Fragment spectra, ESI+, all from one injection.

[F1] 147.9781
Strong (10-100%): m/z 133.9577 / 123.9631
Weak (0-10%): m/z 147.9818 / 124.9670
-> Reads as inorganic or metal-containing ion. It comes off at 606 s.

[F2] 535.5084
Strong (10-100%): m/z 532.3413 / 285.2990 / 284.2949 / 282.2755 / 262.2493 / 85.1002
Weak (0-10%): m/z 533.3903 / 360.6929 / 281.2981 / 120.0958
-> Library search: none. No formula scored well. Fragments with one fitting formula: 85.1002 C6H13+. It comes off at 573 s.

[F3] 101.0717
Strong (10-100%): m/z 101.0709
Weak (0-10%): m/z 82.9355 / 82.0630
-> Ion formula probably C4H9N2O+. It comes off at 624 s.

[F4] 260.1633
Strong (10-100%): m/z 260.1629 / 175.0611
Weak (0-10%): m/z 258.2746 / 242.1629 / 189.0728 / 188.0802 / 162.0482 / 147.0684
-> Ion formula probably C16H22NO2+. This scan alone may not settle the call. It comes off at 559 s.

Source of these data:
Species: Homo sapiens
Acquired on: maXis
Study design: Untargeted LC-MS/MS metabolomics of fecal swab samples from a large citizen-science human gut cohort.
Material: feces
Extract: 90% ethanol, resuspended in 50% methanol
Clinical group: unhealthy (not otherwise specified)
Data set: AmericanGut3K dataset
